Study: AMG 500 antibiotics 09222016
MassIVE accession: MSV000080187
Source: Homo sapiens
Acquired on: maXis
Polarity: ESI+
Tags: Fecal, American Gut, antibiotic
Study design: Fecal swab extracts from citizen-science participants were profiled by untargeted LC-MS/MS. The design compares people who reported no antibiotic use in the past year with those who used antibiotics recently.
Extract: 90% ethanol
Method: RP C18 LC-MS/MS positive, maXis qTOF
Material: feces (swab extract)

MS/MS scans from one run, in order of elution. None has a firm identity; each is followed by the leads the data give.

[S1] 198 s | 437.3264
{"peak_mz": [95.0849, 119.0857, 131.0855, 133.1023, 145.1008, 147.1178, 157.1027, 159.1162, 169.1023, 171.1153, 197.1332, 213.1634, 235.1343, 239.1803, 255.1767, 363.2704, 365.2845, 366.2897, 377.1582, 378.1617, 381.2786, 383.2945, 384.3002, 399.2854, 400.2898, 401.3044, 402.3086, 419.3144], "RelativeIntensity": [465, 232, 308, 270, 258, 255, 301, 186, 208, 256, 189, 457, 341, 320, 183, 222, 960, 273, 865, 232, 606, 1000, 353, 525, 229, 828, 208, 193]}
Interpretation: Likely formula C26H44O5 ([M+H]+, ion C26H45O5+).

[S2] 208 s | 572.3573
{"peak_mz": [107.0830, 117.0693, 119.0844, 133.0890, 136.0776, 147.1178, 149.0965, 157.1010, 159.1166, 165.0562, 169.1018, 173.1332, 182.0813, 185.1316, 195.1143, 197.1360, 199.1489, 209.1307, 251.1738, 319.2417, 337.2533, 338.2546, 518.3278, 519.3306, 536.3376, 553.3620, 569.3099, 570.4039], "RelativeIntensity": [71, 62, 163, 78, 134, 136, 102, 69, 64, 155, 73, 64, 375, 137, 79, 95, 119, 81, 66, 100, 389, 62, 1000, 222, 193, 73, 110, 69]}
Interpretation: Small ions: 159.1166 C12H15+, 157.1010 C12H13+, 117.0693 C9H9+.

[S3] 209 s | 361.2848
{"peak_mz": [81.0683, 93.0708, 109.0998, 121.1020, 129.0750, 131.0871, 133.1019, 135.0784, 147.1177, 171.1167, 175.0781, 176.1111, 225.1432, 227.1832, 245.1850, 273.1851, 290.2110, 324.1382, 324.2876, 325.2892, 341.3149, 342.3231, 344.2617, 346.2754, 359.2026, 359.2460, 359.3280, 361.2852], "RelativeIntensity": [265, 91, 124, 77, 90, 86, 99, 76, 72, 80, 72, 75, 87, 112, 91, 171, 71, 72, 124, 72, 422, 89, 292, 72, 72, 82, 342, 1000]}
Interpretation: Small ions: 171.1167 C13H15+.

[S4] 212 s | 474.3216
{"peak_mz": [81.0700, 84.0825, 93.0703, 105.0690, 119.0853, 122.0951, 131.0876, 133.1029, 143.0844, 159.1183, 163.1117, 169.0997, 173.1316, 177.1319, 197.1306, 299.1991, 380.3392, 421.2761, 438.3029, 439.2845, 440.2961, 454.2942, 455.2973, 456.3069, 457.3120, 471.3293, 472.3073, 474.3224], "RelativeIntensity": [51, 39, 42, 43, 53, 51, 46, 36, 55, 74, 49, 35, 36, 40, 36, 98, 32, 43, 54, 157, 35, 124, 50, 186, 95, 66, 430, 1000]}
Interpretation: Best ion formula, uncertain: C28H44NO5+.

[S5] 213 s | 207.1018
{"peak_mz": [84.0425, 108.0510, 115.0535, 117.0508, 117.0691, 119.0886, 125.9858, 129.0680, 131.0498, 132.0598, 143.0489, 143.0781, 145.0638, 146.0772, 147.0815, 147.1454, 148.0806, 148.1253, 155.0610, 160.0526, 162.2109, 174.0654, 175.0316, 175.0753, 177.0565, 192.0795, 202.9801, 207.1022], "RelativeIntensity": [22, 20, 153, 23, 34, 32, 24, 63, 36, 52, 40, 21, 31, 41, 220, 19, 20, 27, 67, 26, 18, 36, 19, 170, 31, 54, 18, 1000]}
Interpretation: Likely formula C12H14O3 ([M+H]+, ion C12H15O3+).

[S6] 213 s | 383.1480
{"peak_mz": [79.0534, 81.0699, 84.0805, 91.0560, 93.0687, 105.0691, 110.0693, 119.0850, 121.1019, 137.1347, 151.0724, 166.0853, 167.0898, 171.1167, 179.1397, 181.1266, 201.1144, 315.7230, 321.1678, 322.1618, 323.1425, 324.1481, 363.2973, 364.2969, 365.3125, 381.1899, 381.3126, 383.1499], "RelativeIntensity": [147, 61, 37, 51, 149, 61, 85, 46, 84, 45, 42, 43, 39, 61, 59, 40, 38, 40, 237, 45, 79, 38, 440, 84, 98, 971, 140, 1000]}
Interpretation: Small ions: 171.1167 C13H15+, 81.0699 C6H9+.

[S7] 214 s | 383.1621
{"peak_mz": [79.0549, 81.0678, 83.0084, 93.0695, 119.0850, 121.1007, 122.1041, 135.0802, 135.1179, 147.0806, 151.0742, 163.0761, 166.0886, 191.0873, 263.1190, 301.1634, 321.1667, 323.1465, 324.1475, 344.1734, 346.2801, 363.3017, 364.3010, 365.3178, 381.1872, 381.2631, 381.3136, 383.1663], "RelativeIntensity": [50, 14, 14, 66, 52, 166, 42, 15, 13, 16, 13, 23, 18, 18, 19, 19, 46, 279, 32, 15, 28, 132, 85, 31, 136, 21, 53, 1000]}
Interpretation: Small ions: 135.0802 C9H11O+, 121.1007 C9H13+, 119.0850 C9H11+, 93.0695 C7H9+.

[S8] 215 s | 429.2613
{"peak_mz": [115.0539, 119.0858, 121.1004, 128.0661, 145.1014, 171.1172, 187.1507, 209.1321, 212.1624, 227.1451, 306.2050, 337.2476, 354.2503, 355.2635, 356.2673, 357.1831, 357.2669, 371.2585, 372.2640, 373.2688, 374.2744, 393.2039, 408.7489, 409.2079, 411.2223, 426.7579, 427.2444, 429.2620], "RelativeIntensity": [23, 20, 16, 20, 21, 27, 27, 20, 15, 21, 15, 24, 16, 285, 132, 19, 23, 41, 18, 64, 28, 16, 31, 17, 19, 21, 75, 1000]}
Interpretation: Best ion formula, uncertain: C24H38NaO5+.

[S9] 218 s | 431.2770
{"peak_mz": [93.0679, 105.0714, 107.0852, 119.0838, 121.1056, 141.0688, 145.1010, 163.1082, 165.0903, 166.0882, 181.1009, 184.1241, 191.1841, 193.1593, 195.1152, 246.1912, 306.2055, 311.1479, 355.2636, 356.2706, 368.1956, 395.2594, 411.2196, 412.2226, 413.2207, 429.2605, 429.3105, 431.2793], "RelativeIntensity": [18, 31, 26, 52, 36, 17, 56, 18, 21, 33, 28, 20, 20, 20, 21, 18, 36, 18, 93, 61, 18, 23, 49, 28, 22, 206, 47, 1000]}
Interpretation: Small ions: 145.1010 C11H13+, 107.0852 C8H11+.

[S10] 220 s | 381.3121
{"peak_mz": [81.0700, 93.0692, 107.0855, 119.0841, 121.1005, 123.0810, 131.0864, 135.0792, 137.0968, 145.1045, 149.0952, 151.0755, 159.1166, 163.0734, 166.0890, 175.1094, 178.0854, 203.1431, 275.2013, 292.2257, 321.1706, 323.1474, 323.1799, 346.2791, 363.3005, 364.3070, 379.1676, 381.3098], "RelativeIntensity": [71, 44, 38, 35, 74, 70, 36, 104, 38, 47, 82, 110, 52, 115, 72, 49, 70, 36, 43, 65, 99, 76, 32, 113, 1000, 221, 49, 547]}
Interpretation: Best ion formula, uncertain: C22H41N2O3+. This spectrum alone may not be enough to confirm it. Estimated probability 0.51.
Peak formulas, by exact mass: m/z 381.3098 C22H41N2O3+ precursor | m/z 364.3070 C22H40N2O2+• | m/z 363.3005 C22H39N2O2+ | m/z 292.2257 C18H30NO2+ | m/z 178.0854 C10H12NO2+ | m/z 159.1166 C12H15+ | m/z 151.0755 C9H11O2+ | m/z 149.0952 C10H13O+ | m/z 135.0792 C9H11O+ | m/z 123.0810 C8H11O+ | m/z 121.1005 C9H13+ | m/z 93.0692 C7H9+ | m/z 81.0700 C6H9+

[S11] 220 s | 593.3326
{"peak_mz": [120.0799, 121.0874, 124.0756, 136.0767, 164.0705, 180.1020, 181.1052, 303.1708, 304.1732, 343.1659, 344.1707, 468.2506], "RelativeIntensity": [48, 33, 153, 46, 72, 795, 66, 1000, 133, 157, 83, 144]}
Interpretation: The ion is C33H45N4O6+.

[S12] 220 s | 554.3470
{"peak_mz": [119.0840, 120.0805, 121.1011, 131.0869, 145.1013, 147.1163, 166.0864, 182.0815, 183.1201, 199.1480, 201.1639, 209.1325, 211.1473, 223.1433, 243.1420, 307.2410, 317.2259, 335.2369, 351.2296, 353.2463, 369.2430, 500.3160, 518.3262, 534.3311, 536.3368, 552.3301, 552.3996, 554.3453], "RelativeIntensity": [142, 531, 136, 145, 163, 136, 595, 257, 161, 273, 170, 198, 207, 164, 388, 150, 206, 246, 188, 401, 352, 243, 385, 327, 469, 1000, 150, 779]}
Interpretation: Small ions: 147.1163 C11H15+, 145.1013 C11H13+, 121.1011 C9H13+, 120.0805 C8H10N+. Often a marker: 120.0805 (phenylalanine immonium); isomers are possible.

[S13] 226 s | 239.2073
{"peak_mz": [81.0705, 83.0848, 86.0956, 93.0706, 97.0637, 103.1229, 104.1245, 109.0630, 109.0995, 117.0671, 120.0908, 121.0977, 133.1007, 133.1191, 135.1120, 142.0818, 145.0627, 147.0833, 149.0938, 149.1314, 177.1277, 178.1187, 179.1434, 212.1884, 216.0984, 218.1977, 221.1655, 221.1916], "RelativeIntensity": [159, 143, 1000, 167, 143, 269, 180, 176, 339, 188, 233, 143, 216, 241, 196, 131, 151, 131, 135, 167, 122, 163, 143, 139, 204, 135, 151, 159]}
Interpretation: Small ions: 135.1120 C5H15N2O2+, 103.1229 C5H15N2+.

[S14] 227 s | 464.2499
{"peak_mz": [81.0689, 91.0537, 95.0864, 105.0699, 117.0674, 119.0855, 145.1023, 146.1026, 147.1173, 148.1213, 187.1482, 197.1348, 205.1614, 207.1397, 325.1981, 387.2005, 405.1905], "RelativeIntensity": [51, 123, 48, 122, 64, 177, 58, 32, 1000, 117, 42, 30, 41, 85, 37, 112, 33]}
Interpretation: Likely formula C21H34O10 ([M+NH4]+, ion C21H38NO10+). This scan alone may not settle the call. Estimated probability 0.86.
Peak formulas, by exact mass: m/z 387.2005 C19H31O8+ | m/z 187.1482 C14H19+ | m/z 147.1173 C11H15+ | m/z 119.0855 C9H11+ | m/z 105.0699 C8H9+ | m/z 91.0537 C7H7+ | m/z 81.0689 C6H9+

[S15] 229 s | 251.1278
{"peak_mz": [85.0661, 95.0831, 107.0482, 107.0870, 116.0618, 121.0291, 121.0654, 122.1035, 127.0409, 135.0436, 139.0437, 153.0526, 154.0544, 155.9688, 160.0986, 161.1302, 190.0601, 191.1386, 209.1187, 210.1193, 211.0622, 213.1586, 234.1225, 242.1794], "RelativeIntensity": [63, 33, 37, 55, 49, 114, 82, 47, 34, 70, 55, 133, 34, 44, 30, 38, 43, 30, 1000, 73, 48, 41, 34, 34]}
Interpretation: Best ion formula, uncertain: C14H19O4+.

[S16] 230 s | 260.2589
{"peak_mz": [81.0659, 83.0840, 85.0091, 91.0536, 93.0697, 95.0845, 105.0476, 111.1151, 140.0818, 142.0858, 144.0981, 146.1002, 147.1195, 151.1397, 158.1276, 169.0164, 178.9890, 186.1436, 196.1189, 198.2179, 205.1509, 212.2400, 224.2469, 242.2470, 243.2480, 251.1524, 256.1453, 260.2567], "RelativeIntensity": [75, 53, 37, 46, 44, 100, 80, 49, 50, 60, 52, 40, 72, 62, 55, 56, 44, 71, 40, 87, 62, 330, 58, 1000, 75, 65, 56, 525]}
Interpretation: Losses from the precursor: H2O to 242.2470.

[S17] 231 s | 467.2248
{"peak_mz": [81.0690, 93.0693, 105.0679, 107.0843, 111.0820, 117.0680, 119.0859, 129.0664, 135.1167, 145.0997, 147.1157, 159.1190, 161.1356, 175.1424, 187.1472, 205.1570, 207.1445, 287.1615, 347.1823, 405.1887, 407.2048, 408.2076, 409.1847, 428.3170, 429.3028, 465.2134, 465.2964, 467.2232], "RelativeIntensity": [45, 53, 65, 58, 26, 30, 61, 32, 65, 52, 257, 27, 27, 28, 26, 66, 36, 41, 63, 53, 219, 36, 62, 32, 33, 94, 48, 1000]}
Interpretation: Best ion formula, uncertain: C22H36NaO9+. This scan alone may not settle the call. Estimated probability 0.78.
Peak formulas, by exact mass: m/z 467.2232 C22H36NaO9+ precursor | m/z 407.2048 C22H31O7+ | m/z 347.1823 C18H28NaO5+ | m/z 287.1615 C16H24NaO3+ | m/z 187.1472 C14H19+ | m/z 147.1157 C11H15+ | m/z 135.1167 C10H15+ | m/z 119.0859 C9H11+ | m/z 107.0843 C8H11+ | m/z 93.0693 C7H9+ | m/z 81.0690 C6H9+

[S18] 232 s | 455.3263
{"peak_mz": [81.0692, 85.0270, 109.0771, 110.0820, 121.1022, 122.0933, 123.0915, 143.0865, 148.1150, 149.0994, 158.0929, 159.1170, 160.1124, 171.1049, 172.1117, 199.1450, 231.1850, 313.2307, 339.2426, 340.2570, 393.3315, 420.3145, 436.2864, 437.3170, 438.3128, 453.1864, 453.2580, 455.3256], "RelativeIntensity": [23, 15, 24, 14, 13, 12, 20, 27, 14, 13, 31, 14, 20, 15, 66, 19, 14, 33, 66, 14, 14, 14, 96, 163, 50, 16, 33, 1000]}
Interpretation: Small ions: 172.1117 C12H14N+, 123.0915 C7H11N2+, 81.0692 C6H9+.

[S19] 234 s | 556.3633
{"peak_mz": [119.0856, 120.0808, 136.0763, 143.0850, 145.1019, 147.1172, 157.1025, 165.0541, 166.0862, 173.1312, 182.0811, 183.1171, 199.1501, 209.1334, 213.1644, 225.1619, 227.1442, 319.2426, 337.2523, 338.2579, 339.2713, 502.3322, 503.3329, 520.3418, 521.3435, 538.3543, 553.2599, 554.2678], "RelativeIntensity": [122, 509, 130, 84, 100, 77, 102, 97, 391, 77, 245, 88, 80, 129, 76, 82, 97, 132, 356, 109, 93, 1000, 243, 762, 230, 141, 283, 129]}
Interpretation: The ion is C33H50NO6+.
